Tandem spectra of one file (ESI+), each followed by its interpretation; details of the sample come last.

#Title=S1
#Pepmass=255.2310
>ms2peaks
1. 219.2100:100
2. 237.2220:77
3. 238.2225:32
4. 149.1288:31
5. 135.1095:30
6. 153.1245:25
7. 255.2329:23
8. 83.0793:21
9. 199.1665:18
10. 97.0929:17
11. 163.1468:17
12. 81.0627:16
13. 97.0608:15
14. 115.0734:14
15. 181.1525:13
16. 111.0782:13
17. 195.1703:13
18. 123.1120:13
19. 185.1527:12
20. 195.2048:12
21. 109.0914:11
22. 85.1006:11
Losses from the precursor: 2 H2O to 219.2100, C4H8 to 199.1665. Ion formula C16H31O2+; adduct and structure open. RT = 5.2 min

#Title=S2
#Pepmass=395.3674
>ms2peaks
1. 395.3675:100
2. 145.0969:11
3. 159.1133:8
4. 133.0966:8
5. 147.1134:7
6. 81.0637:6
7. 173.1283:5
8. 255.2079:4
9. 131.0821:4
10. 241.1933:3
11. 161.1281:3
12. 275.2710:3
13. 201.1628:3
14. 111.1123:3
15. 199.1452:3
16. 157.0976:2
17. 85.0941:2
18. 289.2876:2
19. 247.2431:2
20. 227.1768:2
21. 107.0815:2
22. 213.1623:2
Tentative composition C29H47+. A better scan would help confirm this. RT = 5.2 min

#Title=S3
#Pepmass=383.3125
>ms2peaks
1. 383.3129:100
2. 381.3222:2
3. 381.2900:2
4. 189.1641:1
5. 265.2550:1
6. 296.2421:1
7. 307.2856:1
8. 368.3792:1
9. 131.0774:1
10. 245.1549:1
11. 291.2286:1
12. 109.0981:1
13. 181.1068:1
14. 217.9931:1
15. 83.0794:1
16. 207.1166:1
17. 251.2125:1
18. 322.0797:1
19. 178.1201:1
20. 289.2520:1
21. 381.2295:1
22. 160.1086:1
Tentative composition C23H43O4+. A better scan would help confirm this. RT = 5.2 min

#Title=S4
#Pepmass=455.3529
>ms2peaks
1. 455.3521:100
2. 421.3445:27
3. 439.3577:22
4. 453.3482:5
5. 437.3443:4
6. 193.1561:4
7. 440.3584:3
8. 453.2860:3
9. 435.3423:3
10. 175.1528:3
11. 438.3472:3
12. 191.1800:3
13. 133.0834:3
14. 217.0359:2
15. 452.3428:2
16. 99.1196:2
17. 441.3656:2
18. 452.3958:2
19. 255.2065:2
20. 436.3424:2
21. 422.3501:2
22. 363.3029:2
Tentative composition C30H47O3+. RT = 5.3 min

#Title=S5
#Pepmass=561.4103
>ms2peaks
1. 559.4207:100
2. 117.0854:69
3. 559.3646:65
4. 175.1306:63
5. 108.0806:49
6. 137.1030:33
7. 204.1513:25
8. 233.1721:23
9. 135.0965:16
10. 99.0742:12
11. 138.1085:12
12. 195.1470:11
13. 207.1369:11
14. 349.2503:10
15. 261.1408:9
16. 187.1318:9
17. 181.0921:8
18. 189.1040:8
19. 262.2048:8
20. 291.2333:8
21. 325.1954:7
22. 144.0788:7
Tentative composition C34H57O6+. A better scan would help confirm this. Much of the strong signal is not assigned to this ion. RT = 5.3 min

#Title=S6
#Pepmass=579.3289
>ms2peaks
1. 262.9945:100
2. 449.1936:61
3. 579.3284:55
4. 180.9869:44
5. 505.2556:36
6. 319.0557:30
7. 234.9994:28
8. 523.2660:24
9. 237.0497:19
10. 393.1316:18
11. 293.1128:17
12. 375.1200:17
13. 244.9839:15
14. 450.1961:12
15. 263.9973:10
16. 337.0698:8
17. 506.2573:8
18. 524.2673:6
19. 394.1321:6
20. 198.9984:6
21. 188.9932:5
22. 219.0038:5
Losses from the precursor: C4H8 to 523.2660. Tentative composition C28H52O10P+. RT = 5.3 min

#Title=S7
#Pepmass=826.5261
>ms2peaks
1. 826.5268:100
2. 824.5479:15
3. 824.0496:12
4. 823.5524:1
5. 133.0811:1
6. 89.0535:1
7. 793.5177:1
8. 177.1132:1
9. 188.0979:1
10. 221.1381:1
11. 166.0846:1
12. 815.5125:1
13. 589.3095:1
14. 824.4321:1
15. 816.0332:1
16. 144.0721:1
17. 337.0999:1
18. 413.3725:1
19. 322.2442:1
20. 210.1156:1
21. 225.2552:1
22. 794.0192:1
Tentative composition C46H78NNaO8P+. Another ion of the same compound would help confirm this. RT = 5.4 min

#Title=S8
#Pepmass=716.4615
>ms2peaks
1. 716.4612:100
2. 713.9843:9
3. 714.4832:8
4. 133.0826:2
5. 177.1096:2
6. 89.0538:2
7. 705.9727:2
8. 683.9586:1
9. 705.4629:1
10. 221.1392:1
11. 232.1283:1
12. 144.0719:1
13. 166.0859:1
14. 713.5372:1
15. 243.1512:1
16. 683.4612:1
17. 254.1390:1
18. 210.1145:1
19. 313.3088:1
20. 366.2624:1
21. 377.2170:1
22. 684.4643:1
Tentative composition C34H70NO12S+. A better scan would help confirm this. RT = 5.4 min

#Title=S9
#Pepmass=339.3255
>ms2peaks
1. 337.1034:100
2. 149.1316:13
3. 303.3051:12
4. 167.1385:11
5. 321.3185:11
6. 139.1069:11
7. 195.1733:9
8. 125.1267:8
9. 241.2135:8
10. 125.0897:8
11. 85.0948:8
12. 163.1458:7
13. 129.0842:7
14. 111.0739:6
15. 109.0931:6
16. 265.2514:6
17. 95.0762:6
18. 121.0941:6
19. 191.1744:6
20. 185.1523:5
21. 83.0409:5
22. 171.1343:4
Losses from the precursor: 2 H2O to 303.3051. Tentative composition C22H43O2+. Much of the strong signal is not assigned to this ion. RT = 5.4 min

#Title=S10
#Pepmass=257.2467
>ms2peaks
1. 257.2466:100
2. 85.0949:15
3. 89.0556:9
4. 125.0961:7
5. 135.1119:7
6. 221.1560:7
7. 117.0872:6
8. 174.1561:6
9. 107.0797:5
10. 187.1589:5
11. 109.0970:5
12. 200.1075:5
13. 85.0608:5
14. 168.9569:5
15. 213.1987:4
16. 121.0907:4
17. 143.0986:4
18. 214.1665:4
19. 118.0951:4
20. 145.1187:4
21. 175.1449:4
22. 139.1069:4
Ion formula C16H33O2+; adduct and structure open. A better scan would help confirm this. RT = 5.4 min

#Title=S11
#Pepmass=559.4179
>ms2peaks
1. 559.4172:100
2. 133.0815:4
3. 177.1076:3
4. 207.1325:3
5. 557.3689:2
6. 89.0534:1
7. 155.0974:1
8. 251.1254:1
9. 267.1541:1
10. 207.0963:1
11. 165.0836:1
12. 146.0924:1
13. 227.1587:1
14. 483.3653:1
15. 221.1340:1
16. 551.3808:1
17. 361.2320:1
Ion formula C29H60NaO8+; adduct and structure open. Another ion of the same compound would help confirm this. RT = 5.5 min

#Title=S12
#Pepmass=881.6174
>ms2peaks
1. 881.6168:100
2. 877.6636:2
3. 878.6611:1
Ion formula C44H90NaO15+; adduct and structure open. Another ion of the same compound would help confirm this. RT = 5.6 min

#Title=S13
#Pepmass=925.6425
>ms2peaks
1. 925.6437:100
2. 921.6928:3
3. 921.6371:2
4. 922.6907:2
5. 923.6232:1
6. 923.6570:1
Tentative composition C46H94NaO16+. Another ion of the same compound would help confirm this. RT = 5.6 min

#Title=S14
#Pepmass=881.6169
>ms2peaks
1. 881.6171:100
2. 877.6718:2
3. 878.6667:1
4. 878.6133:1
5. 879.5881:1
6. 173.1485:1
Tentative composition C44H90NaO15+. Another ion of the same compound would help confirm this. RT = 5.6 min

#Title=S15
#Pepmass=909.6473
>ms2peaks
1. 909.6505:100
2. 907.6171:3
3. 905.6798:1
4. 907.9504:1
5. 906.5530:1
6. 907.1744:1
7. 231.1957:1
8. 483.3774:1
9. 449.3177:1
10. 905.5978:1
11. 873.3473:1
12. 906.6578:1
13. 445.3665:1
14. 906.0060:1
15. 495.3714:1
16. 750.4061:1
Tentative composition C46H94NaO15+. Another ion of the same compound would help confirm this. RT = 5.6 min

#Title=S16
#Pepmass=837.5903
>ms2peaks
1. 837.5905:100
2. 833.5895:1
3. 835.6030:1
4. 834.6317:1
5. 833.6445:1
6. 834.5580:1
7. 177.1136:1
Tentative composition C42H86NaO14+. Another ion of the same compound would help confirm this. RT = 5.6 min

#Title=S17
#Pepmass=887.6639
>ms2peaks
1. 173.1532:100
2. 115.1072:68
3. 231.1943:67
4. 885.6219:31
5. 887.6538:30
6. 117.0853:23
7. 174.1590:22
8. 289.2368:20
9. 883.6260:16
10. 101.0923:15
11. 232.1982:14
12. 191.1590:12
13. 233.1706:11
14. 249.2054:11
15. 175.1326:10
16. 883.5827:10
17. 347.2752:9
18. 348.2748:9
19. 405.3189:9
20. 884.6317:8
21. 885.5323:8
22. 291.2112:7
Tentative composition C46H95O15+. RT = 5.6 min

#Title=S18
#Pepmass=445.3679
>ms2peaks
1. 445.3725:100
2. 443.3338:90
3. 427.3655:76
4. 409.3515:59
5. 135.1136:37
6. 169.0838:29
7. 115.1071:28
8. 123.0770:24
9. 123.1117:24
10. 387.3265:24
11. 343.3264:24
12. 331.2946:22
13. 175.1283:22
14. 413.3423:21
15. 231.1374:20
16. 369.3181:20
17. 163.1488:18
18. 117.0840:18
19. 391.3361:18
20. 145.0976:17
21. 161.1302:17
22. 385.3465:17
Losses from the precursor: CH4O to 413.3423, 3 H2O to 391.3361, C2H4O2 to 385.3465. By mass alone: 163.1488 C12H19+. No formula scored well. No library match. RT = 5.6 min

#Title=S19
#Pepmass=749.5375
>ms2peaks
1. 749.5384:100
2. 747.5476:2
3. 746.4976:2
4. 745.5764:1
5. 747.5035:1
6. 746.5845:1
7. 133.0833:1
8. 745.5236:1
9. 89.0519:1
Ion formula C38H78NaO12+; adduct and structure open. Another ion of the same compound would help confirm this. RT = 5.6 min

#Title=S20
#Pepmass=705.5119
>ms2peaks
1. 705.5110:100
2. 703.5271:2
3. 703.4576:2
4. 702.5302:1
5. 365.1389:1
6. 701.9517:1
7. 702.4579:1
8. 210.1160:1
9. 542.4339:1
Tentative composition C36H74NaO11+. Another ion of the same compound would help confirm this. RT = 5.6 min

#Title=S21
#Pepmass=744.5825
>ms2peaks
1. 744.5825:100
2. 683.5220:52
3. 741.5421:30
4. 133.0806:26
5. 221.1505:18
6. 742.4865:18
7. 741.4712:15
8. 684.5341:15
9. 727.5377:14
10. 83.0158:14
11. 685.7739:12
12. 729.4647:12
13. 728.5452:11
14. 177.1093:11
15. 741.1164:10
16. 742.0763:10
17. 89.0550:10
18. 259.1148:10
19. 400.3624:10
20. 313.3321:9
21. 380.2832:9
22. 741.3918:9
Ion formula C38H82NO12+; adduct and structure open. A better scan would help confirm this. RT = 5.6 min

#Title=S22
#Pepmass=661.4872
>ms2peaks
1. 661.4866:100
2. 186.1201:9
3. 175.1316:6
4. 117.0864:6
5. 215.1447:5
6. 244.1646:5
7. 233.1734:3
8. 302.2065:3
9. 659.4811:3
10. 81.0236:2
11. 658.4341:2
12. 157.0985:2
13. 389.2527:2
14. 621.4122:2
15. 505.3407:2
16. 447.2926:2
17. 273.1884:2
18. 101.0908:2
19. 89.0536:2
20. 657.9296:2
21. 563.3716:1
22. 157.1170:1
Ion formula C34H70NaO10+; adduct and structure open. Another ion of the same compound would help confirm this. RT = 5.6 min

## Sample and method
Species: Homo sapiens
Instrument: maXis
Clinical group: healthy
Material: skin
Dataset: DrugMetabolism
